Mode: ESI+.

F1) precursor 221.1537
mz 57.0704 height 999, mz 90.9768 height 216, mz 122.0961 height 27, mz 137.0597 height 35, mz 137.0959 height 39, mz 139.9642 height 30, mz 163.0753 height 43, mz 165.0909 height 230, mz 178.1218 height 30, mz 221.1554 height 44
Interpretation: [M+H]+ of C14H20O2, probably 2,6-Di-tert-butyl-1,4-benzoquinone, CC(C)(C)C1=CC(=O)C=C(C(C)(C)C)C1=O. Likely class: Prenol lipids. Estimated probability 0.81. RT = 4.3 min.
Ranked candidates for C14H20O2 [M+H]+: 2,6-Di-tert-butyl-1,4-benzoquinone, CC(C)(C)C1=CC(=O)C=C(C(C)(C)C)C1=O: 0.81; CC(C)(C)C1=CC(=O)C(C(C)(C)C)=CC1=O: 0.08; something else: 0.11
Annotated peaks: 221.1554: C14H21O2+ (precursor); 165.0909: C10H13O2+ (*C1=CC(=O)C=C(C(C)(C)C)C1=O); 163.0753: C10H11O2+ (*C1=CC(=O)C=C(C(C)(C)C)C1=O); 57.0704: C4H9+ (*C(C)(C)C)

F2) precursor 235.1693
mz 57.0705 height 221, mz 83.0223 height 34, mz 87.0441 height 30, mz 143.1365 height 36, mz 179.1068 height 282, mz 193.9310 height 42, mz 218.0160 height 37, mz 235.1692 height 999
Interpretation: [M+H]+ of C15H22O2, probably 3,5-Ditert-butyl-4-hydroxybenzaldehyde, CC(C)(C)c1cc(C=O)cc(C(C)(C)C)c1O. Estimated probability 0.75. RT = 4.4 min.
Ranked candidates for C15H22O2 [M+H]+: 3,5-Ditert-butyl-4-hydroxybenzaldehyde, CC(C)(C)c1cc(C=O)cc(C(C)(C)C)c1O: 0.75; 3,5-Di-tert-butylsalicylaldehyde, CC(C)(C)c1cc(C=O)c(O)c(C(C)(C)C)c1: 0.12; something else: 0.13
Annotated peaks: 235.1692: C15H23O2+ (precursor); 179.1068: C11H15O2+ (*c1cc(C=O)cc(C(C)(C)C)c1O); 87.0441: C4H7O2+ (loss of C11H16); 57.0705: C4H9+ (*C(C)(C)C)

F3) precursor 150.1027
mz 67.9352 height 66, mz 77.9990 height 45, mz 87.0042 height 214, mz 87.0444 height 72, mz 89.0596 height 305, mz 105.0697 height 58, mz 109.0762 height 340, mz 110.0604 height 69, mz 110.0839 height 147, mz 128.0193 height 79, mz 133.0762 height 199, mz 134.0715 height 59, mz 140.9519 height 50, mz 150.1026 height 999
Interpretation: Composition C8H12N3+; not identified further. This scan alone may not settle the call. RT = 4.3 min

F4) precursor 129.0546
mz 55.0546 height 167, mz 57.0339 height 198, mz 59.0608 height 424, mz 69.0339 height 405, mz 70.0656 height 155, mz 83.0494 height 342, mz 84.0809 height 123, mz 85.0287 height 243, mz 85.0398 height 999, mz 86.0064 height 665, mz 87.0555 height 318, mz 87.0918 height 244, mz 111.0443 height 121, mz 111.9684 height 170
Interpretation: Neutral losses: H2O to 111.0443, CH2O2 to 83.0494, C2H4O2 to 69.0339, C2H2O3 to 55.0546. By mass alone: 111.0443 C6H7O2+, 87.0555 C3H7N2O+, 85.0398 C3H5N2O+, 85.0287 C4H5O2+, 83.0494 C5H7O+, 69.0339 C4H5O+, 59.0608 C2H7N2+, 57.0339 C3H5O+, 55.0546 C4H7+. RT = 4.4 min

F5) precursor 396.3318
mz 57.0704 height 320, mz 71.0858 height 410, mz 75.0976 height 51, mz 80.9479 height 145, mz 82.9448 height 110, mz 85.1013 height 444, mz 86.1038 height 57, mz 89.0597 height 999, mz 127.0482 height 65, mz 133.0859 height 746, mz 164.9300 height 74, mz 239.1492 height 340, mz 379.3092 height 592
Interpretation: Tentatively 2-[2-[2-[2-(2-decoxyethoxy)ethoxy]ethoxy]ethoxy]ethanol, CCCCCCCCCCOCCOCCOCCOCCOCCO or a related isomer (C20H42O6, [M+NH4]+). Likely class: Organooxygen compounds. Estimated probability 0.50. RT = 4.2 min.
Ranked candidates for C20H42O6 [M+NH4]+: 2-[2-[2-[2-(2-decoxyethoxy)ethoxy]ethoxy]ethoxy]ethanol, CCCCCCCCCCOCCOCCOCCOCCOCCO: 0.50; CCCCC(C)CCCCOCCOCCOCCOCCOCCO: 0.06; CCCCCCC(C)CCOCCOCCOCCOCCOCCO: 0.05; CC(C)CCCCCCCOCCOCCOCCOCCOCCO: 0.04; CCCCCC(C)CCCOCCOCCOCCOCCOCCO: 0.04; something else: 0.31
Annotated peaks: 239.1492: C10H23O6+ (loss of C10H23N); 133.0859: C6H13O3+; 89.0597: C4H9O2+; 85.1013: C6H13+; 71.0858: C5H11+; 57.0704: C4H9+

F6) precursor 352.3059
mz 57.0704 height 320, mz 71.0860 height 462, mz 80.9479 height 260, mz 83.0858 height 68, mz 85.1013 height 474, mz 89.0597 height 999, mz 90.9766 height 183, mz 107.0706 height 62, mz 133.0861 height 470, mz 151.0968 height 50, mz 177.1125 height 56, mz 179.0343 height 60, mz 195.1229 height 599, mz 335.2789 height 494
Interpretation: Tentatively 2-[2-[2-(2-decoxyethoxy)ethoxy]ethoxy]ethanol, CCCCCCCCCCOCCOCCOCCOCCO or a related isomer (C18H38O5, [M+NH4]+). Likely class: Organooxygen compounds. Estimated probability 0.62. RT = 4.2 min.
Ranked candidates for C18H38O5 [M+NH4]+: 2-[2-[2-(2-decoxyethoxy)ethoxy]ethoxy]ethanol, CCCCCCCCCCOCCOCCOCCOCCO: 0.62; 2-[2-[2-[2-(8-methylnonoxy)ethoxy]ethoxy]ethoxy]ethanol, CC(C)CCCCCCCOCCOCCOCCOCCO: 0.07; something else: 0.31
Annotated peaks: 335.2789: C18H39O5+ (loss of NH3); 195.1229: C8H19O5+ (loss of C10H23N); 151.0968: C6H15O4+; 107.0706: C4H11O3+; 85.1013: C6H13+; 83.0858: C6H11+; 71.0860: C5H11+; 57.0704: C4H9+

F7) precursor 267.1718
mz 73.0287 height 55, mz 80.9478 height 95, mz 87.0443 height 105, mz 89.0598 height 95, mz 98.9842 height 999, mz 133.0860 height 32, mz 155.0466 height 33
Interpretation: By mass alone: 89.0598 C4H9O2+, 87.0443 C4H7O2+, 73.0287 C3H5O2+. Ranked ion formulas (unconfirmed): C14H28KO2+ (score 0.49, explains 81%); C12H28O4P+ (score 0.40, explains 88%). RT = 4.3 min

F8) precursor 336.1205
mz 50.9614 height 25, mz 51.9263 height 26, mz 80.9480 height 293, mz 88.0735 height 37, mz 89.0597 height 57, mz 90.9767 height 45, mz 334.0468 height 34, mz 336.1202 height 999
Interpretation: Composition C18H19NNaO4+; not identified further. Another ion of the same compound would help confirm this. RT = 4.3 min

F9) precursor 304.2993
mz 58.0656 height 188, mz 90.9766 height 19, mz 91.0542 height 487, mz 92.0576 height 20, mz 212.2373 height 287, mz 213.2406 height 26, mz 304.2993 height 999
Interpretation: Tentatively Benzododecinium, CCCCCCCCCCCC[N+](C)(C)Cc1ccccc1 or a related isomer (C21H38N, [M]+). Likely class: Benzene and substituted derivatives. Estimated probability 0.70. RT = 4.3 min.
Ranked candidates for C21H38N [M]+: Benzododecinium, CCCCCCCCCCCC[N+](C)(C)Cc1ccccc1: 0.70; something else: 0.30
Annotated peaks: 304.2993: C21H38N+ (precursor); 212.2373: C14H30N+ (loss of C7H8); 91.0542: C7H7+; 58.0656: C3H8N+

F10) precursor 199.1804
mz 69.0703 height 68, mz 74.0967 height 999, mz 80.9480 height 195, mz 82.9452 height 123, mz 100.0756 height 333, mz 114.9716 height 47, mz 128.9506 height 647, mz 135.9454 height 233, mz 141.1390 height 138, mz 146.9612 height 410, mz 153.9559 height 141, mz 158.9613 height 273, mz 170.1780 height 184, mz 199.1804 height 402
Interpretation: Best ion formula, uncertain: C11H23N2O+. RT = 4.3 min

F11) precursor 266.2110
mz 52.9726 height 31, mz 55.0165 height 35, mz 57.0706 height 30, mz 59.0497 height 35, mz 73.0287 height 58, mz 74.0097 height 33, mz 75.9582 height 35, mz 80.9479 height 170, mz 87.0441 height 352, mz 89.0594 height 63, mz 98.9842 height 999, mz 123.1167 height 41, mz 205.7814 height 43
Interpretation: Best ion formula, uncertain: C16H28NO2+. Another ion of the same compound would help confirm this. Some main peaks are unassigned, so the spectrum may be mixed. RT = 4.3 min

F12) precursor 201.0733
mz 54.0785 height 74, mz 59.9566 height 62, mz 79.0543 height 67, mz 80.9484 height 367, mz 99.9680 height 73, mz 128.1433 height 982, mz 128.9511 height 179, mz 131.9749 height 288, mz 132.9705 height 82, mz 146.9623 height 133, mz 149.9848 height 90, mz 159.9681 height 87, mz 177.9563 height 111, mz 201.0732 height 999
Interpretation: Reads as inorganic or metal-containing ion. Estimated probability 0.80. RT = 4.3 min

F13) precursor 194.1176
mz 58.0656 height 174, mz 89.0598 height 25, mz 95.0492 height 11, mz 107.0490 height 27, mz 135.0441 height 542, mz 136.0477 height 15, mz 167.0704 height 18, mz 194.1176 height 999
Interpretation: C11H16NO2+; most likely C11H16NO2 as [M]+. No structure assigned. Estimated probability 0.88. RT = 4.2 min.
Ranked candidates for C11H16NO2 [M]+: (4-carboxyphenyl)methyl-trimethylazanium, C[N+](C)(C)Cc1ccc(C(=O)O)cc1: 0.57; (3-carboxyphenyl)methyl-trimethylazanium, C[N+](C)(C)Cc1cccc(C(=O)O)c1: 0.06; something else: 0.37
Annotated peaks: 194.1176: C11H16NO2+ (precursor); 135.0441: C8H7O2+ (loss of C3H9N); 107.0490: C7H7O+ (loss of C4H9NO); 58.0656: C3H8N+ (loss of C8H8O2)

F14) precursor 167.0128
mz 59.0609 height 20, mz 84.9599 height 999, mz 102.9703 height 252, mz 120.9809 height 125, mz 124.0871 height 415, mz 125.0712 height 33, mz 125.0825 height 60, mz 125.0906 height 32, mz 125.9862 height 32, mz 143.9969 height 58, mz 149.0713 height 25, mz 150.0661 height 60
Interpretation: Likely calcium adduct ion: CaC5H7N2O2+. Estimated probability 0.89. RT = 4.3 min

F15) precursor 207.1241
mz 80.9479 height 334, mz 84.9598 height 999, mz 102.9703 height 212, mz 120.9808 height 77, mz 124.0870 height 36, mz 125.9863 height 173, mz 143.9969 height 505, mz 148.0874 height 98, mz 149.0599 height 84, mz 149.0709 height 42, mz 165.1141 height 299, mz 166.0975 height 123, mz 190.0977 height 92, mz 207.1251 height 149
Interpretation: Best ion formula, uncertain: C10H15N4O+. Another ion of the same compound would help confirm this. Some main peaks are unassigned, so the spectrum may be mixed. RT = 4.3 min

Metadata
Instrument: Q Exactive
Preparation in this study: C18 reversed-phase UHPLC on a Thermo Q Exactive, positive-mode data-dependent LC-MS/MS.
Material: standard mix
Method: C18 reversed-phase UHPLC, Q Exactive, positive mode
Run type: standard
Study: EMP 500 Metabolomics
Accession: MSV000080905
